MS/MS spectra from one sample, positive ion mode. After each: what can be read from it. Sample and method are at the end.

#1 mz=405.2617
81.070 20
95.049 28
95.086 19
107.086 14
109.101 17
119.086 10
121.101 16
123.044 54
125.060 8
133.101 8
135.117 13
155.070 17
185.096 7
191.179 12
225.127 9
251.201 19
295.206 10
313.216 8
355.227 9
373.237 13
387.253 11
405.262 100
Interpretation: C24H37O5+; most likely C24H36O5 as [M+H]+. No structure assigned. Class: Prenol lipids. tR 6.9 min.
Fragment ions: 405.262 C24H37O5+ precursor; 387.253 C24H35O4+; 373.237 C23H33O4+; 355.227 C23H31O3+; 313.216 C21H29O2+; 295.206 C21H27O+; 251.201 C16H27O2+; 191.179 C14H23+; 185.096 C13H13O+; 155.070 C8H11O3+; 135.117 C10H15+; 133.101 C10H13+; 125.060 C7H9O2+; 123.044 C7H7O2+; 119.086 C9H11+; 109.101 C8H13+; 107.086 C8H11+; 95.086 C7H11+; 95.049 C6H7O+; 81.070 C6H9+

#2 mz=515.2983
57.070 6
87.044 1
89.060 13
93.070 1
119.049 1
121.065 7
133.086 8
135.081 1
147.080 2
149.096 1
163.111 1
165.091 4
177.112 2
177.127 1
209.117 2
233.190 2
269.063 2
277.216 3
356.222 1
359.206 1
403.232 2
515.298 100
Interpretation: Best ion formula, uncertain: C28H44NaO7+. This ion alone may not settle the call. tR 6.8 min.
Fragment ions: 515.298 C28H44NaO7+ precursor; 359.206 C18H31O7+; 277.216 C18H29O2+; 269.063 C10H14NaO7+; 233.190 C16H25O+; 209.117 C12H17O3+; 177.127 C12H17O+; 165.091 C10H13O2+; 163.111 C11H15O+; 149.096 C10H13O+; 147.080 C10H11O+; 135.081 C9H11O+; 121.065 C8H9O+; 119.049 C8H7O+; 93.070 C7H9+; 87.044 C4H7O2+; 57.070 C4H9+

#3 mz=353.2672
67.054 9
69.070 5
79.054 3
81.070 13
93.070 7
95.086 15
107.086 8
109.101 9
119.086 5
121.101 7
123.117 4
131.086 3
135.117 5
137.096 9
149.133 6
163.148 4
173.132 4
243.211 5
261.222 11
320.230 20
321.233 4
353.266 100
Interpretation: Low-mass fragments fit 163.148 C12H19+, 149.133 C11H17+, 137.096 C9H13O+, 135.117 C10H15+, 131.086 C10H11+, 123.117 C9H15+, 119.086 C9H11+, 109.101 C8H13+, 107.086 C8H11+, 95.086 C7H11+, 93.070 C7H9+, 81.070 C6H9+, 79.054 C6H7+, 69.070 C5H9+, 67.054 C5H7+. No confident formula. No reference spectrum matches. tR 6.9 min.

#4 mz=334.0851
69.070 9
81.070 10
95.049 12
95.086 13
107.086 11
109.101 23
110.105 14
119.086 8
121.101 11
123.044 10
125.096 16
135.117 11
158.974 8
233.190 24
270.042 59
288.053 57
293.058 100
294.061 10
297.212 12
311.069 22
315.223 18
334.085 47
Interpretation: Low-mass fragments fit 125.096 C8H13O+, 123.044 C7H7O2+, 119.086 C9H11+, 109.101 C8H13+, 107.086 C8H11+, 95.086 C7H11+, 95.049 C6H7O+, 81.070 C6H9+, 69.070 C5H9+. No confident formula. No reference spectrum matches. tR 7.0 min.

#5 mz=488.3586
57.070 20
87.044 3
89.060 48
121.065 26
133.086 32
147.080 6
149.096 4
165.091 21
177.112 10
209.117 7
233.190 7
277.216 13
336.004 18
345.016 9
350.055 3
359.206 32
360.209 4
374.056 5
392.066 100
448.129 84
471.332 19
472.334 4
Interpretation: Composition C26H50NO7+; not identified further. Much of the strong signal is not assigned to this ion. tR 6.8 min.

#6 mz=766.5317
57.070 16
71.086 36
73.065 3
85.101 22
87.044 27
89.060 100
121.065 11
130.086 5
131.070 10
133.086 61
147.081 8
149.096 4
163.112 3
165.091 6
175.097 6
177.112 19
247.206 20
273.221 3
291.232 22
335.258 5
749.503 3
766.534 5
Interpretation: [M+NH4]+ of C39H72O13; a weak lead is CCCCCCCCCc1ccc(OCCOCCOCCOCCOCCOCCOCCOCCOCCOCCOCCOCCO)cc1 or something close to it. tR 7.0 min.
Fragment ions: 766.534 C39H76NO13+ precursor; 335.258 C21H35O3+; 291.232 C19H31O2+; 247.206 C17H27O+; 177.112 C8H17O4+; 175.097 C8H15O4+; 165.091 C10H13O2+; 149.096 C10H13O+; 147.081 C10H11O+; 133.086 C6H13O3+; 131.070 C6H11O3+; 121.065 C8H9O+; 89.060 C4H9O2+; 87.044 C4H7O2+; 85.101 C6H13+; 71.086 C5H11+; 57.070 C4H9+
Possible structures for C39H72O13 [M+NH4]+ (probability): 0.33 CCCCCCCCCc1ccc(OCCOCCOCCOCCOCCOCCOCCOCCOCCOCCOCCOCCO)cc1; 0.04 CCCCCCC(C)(C)c1ccc(OCCOCCOCCOCCOCCOCCOCCOCCOCCOCCOCCOCCO)cc1; 0.63 something else

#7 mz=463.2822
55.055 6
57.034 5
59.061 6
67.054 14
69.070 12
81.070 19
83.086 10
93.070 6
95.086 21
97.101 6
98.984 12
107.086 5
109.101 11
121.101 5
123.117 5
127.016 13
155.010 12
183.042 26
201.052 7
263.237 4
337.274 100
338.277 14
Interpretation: [M+H]+ of C23H43O7P; a weak lead is CCCCCC=CCC=CCCCCCCCC(=O)OCC(O)COP(=O)(O)OCC or something close to it. Class: Glycerophospholipids. tR 6.9 min.
Fragment ions: 337.274 C21H37O3+; 263.237 C18H31O+; 201.052 C5H14O6P+; 183.042 C5H12O5P+; 155.010 C3H8O5P+; 127.016 C2H8O4P+; 123.117 C9H15+; 109.101 C8H13+; 107.086 C8H11+; 98.984 H4O4P+; 97.101 C7H13+; 95.086 C7H11+; 93.070 C7H9+; 83.086 C6H11+; 81.070 C6H9+; 69.070 C5H9+; 67.054 C5H7+; 57.034 C3H5O+; 55.055 C4H7+
Possible structures for C23H43O7P [M+H]+ (probability): 0.59 CCCCCC=CCC=CCCCCCCCC(=O)OCC(O)COP(=O)(O)OCC; 0.03 CCCCCC=CCC=CCCCCCCCC(=O)OC(CO)COP(=O)(O)OCC (in silico); 0.38 something else

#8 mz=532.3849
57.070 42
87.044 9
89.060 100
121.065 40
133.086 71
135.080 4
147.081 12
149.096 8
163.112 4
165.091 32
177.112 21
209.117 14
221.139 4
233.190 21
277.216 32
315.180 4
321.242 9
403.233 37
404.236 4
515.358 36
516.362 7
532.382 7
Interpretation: Likely CC(C)(C)CC(C)(C)c1ccc(OCCOCCOCCOCCOCCOCCOCCO)cc1 (C28H50O8, [M+NH4]+). tR 6.8 min.
Fragment ions: 532.382 C28H54NO8+ precursor; 515.358 C28H51O8+; 403.233 C20H35O8+; 277.216 C18H29O2+; 233.190 C16H25O+; 209.117 C12H17O3+; 165.091 C10H13O2+; 149.096 C10H13O+; 147.081 C10H11O+; 135.080 C9H11O+; 121.065 C8H9O+; 87.044 C4H7O2+; 57.070 C4H9+
Possible structures for C28H50O8 [M+NH4]+ (probability): 0.74 CC(C)(C)CC(C)(C)c1ccc(OCCOCCOCCOCCOCCOCCOCCO)cc1; 0.26 something else

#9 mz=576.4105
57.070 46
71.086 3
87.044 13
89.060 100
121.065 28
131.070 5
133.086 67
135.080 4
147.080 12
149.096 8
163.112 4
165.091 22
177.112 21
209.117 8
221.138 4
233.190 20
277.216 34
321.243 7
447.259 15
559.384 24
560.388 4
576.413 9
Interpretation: Tentatively Anapoe-X-114, CC(C)(C)CC(C)(C)c1ccc(OCCOCCOCCOCCOCCOCCOCCOCCO)cc1 (C30H54O9, [M+NH4]+). tR 6.8 min.
Fragment ions: 576.413 C30H58NO9+ precursor; 559.384 C30H55O9+; 447.259 C22H39O9+; 277.216 C18H29O2+; 233.190 C16H25O+; 221.138 C10H21O5+; 209.117 C12H17O3+; 177.112 C8H17O4+; 165.091 C10H13O2+; 163.112 C11H15O+; 149.096 C10H13O+; 147.080 C10H11O+; 135.080 C9H11O+; 133.086 C6H13O3+; 131.070 C6H11O3+; 121.065 C8H9O+; 89.060 C4H9O2+; 87.044 C4H7O2+; 57.070 C4H9+
Possible structures for C30H54O9 [M+NH4]+ (probability): 0.54 Anapoe-X-114, CC(C)(C)CC(C)(C)c1ccc(OCCOCCOCCOCCOCCOCCOCCOCCO)cc1; 0.11 CCCCCCCCc1ccc(OCCOCCOCCOCCOCCOCCOCCOCCO)cc1; 0.35 something else

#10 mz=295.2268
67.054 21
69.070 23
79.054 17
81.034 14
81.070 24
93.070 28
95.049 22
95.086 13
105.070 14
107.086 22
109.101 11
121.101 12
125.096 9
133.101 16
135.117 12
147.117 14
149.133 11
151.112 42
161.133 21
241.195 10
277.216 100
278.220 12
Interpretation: A weak lead: FA 18:3;O, C18H30O3, [M+H]+. tR 6.8 min.
Fragment ions: 277.216 C18H29O2+; 241.195 C18H25+; 161.133 C12H17+; 151.112 C10H15O+; 149.133 C11H17+; 147.117 C11H15+; 135.117 C10H15+; 133.101 C10H13+; 125.096 C8H13O+; 109.101 C8H13+; 107.086 C8H11+; 105.070 C8H9+; 95.086 C7H11+; 95.049 C6H7O+; 93.070 C7H9+; 81.070 C6H9+; 81.034 C5H5O+; 79.054 C6H7+; 69.070 C5H9+; 67.054 C5H7+

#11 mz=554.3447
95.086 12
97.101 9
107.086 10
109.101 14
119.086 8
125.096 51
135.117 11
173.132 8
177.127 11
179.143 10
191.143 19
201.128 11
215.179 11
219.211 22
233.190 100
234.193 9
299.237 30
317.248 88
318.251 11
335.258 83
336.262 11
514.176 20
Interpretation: Low-mass fragments fit 173.132 C13H17+, 135.117 C10H15+, 125.096 C8H13O+, 119.086 C9H11+, 109.101 C8H13+, 107.086 C8H11+, 97.101 C7H13+, 95.086 C7H11+. No confident formula. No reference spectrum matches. tR 7.0 min.

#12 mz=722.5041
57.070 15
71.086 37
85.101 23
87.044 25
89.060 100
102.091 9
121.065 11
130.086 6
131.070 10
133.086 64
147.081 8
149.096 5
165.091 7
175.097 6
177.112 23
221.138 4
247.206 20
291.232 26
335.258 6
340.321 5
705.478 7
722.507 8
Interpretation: [M+NH4]+ of C37H68O12; a weak lead is CCCCCCCCCc1ccc(OCCOCCOCCOCCOCCOCCOCCOCCOCCOCCOCCO)cc1 or something close to it. Class: Phenol ethers. tR 7.0 min.
Fragment ions: 722.507 C37H72NO12+ precursor; 705.478 C37H69O12+; 340.321 C21H42NO2+; 335.258 C21H35O3+; 291.232 C19H31O2+; 247.206 C17H27O+; 177.112 C8H17O4+; 175.097 C8H15O4+; 165.091 C10H13O2+; 149.096 C10H13O+; 147.081 C10H11O+; 133.086 C6H13O3+; 131.070 C6H11O3+; 121.065 C8H9O+; 89.060 C4H9O2+; 87.044 C4H7O2+; 85.101 C6H13+; 71.086 C5H11+; 57.070 C4H9+
Possible structures for C37H68O12 [M+NH4]+ (probability): 0.37 CCCCCCCCCc1ccc(OCCOCCOCCOCCOCCOCCOCCOCCOCCOCCOCCO)cc1; 0.11 CCCCCCC(C)(C)c1ccc(OCCOCCOCCOCCOCCOCCOCCOCCOCCOCCOCCO)cc1; 0.06 CCC(C)CCC(CC)c1ccc(OCCOCCOCCOCCOCCOCCOCCOCCOCCOCCOCCO)cc1; 0.46 something else

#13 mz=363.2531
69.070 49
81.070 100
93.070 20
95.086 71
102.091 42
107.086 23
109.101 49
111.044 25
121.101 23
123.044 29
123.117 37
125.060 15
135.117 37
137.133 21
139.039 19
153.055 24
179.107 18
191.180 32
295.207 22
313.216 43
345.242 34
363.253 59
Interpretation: C22H35O4+; most likely C22H34O4 as [M+H]+. No structure assigned. Class: Prenol lipids. tR 6.9 min.
Fragment ions: 363.253 C22H35O4+ precursor; 345.242 C22H33O3+; 313.216 C21H29O2+; 295.207 C21H27O+; 191.180 C14H23+; 179.107 C11H15O2+; 153.055 C8H9O3+; 139.039 C7H7O3+; 137.133 C10H17+; 135.117 C10H15+; 125.060 C7H9O2+; 123.117 C9H15+; 123.044 C7H7O2+; 111.044 C6H7O2+; 109.101 C8H13+; 107.086 C8H11+; 95.086 C7H11+; 93.070 C7H9+; 81.070 C6H9+; 69.070 C5H9+

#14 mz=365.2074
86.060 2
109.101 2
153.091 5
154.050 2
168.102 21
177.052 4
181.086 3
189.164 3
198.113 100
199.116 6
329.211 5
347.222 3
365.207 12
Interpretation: Best ion formula, uncertain: C22H30NaO3+. A better scan would help confirm this. Much of the strong signal is not assigned to this ion. tR 6.9 min.

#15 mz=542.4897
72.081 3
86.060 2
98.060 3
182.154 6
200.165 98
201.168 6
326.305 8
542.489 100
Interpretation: Best ion formula, uncertain: C31H64N3O4+. tR 6.9 min.
Fragment ions: 542.489 C31H64N3O4+ precursor; 326.305 C20H40NO2+; 200.165 C11H22NO2+; 182.154 C11H20NO+

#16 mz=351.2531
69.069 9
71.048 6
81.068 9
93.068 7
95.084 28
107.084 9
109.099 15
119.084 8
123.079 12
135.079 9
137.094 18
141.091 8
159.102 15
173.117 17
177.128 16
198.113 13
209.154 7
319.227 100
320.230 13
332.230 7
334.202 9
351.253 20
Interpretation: Best ion formula, uncertain: C21H35O4+. This ion alone may not settle the call. tR 6.9 min.
Fragment ions: 351.253 C21H35O4+ precursor; 319.227 C20H31O3+; 209.154 C13H21O2+; 177.128 C12H17O+; 173.117 C9H17O3+; 159.102 C8H15O3+; 141.091 C8H13O2+

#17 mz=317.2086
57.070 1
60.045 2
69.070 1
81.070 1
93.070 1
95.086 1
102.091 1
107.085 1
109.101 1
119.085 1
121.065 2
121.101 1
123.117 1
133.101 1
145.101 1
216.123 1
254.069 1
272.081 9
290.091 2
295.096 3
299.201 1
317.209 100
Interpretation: Best ion formula, uncertain: C18H30NaO3+. A better scan would help confirm this. tR 6.9 min.

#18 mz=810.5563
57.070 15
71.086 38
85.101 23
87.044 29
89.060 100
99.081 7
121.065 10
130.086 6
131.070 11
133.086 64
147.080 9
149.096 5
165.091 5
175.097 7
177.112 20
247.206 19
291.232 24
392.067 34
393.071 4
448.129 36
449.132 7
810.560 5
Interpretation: [M+NH4]+ of C41H76O14; a weak lead is CCCCCCCCCc1ccc(OCCOCCOCCOCCOCCOCCOCCOCCOCCOCCOCCOCCOCCO)cc1 or something close to it. tR 7.0 min.
Fragment ions: 810.560 C41H80NO14+ precursor; 291.232 C19H31O2+; 247.206 C17H27O+; 177.112 C8H17O4+; 175.097 C8H15O4+; 165.091 C10H13O2+; 149.096 C10H13O+; 147.080 C10H11O+; 133.086 C6H13O3+; 131.070 C6H11O3+; 121.065 C8H9O+; 99.081 C6H11O+; 89.060 C4H9O2+; 87.044 C4H7O2+; 85.101 C6H13+; 71.086 C5H11+; 57.070 C4H9+
Possible structures for C41H76O14 [M+NH4]+ (probability): 0.23 CCCCCCCCCc1ccc(OCCOCCOCCOCCOCCOCCOCCOCCOCCOCCOCCOCCOCCO)cc1; 0.05 CCCCCCC(C)(C)c1ccc(OCCOCCOCCOCCOCCOCCOCCOCCOCCOCCOCCOCCOCCO)cc1; 0.05 CCC(C)CCC(CC)c1ccc(OCCOCCOCCOCCOCCOCCOCCOCCOCCOCCOCCOCCOCCO)cc1; 0.03 CCCCCC(C)(CC)c1ccc(OCCOCCOCCOCCOCCOCCOCCOCCOCCOCCOCCOCCOCCO)cc1; 0.64 something else

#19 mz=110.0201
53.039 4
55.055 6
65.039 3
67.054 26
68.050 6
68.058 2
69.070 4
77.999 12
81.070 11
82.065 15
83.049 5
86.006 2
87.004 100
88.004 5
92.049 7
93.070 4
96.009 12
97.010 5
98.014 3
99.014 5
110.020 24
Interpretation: No confident formula. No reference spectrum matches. tR 6.8 min.

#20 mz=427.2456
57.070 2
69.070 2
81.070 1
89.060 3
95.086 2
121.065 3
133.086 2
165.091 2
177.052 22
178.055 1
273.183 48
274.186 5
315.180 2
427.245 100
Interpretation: C24H36NaO5+; most likely C24H36O5 as [M+Na]+. No structure assigned. tR 6.9 min.
Fragment ions: 427.245 C24H36NaO5+ precursor; 273.183 C16H26NaO2+; 177.052 C8H10NaO3+; 121.065 C8H9O+; 57.070 C4H9+

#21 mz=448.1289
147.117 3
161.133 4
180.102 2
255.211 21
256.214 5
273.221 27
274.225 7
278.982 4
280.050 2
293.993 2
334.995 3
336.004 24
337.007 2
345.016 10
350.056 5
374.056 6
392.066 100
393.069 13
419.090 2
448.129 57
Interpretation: Likely metal adduct ion. tR 6.8 min.

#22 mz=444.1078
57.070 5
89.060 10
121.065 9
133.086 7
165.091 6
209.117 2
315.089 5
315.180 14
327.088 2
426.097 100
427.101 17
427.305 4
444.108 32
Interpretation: C25H18NO7+; most likely C25H17NO7 as [M+H]+. No structure assigned. tR 6.8 min.
Fragment ions: 444.108 C25H18NO7+ precursor; 426.097 C25H16NO6+; 121.065 C8H9O+
Possible structures for C25H17NO7 [M+H]+ (probability): 0.35 COc1ccc2c3c(n(-c4ccc(O)c(C(=O)O)c4)c(=O)c2c1OC)-c1ccccc1C3=O; 0.65 something else

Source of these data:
Sample origin: Alternaria
Acquired on: Q Exactive
Run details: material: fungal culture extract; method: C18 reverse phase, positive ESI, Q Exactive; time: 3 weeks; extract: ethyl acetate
Study: Chemical and Genetic Fungal Diversity
Accession: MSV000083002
